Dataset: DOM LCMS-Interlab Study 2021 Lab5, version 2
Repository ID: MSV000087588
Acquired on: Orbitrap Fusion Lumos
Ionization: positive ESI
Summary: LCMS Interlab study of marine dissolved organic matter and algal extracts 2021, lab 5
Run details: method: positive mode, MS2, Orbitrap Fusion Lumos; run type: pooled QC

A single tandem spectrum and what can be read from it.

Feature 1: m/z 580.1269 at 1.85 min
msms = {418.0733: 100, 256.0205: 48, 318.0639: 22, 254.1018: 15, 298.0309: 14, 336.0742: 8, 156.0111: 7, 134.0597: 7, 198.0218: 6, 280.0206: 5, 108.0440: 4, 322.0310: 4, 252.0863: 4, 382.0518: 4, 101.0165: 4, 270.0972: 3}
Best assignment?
Mass differences fit C6H10O5 to 418.0733, C12H20O10 to 256.0205. Candidate ion formulas, none certain: C21H30N3O12S2+, score 0.85. Top candidate: [M+H]+ of C21H29N3O12S2. Under C21H30N3O12S2+: main product ions: 336.0742 C12H18NO8S+, 318.0639 C12H16NO7S+, 198.0218 C8H8NO3S+, 156.0111 C6H6NO2S+, 134.0597 C8H8NO+, 108.0440 C6H6NO+. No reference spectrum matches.
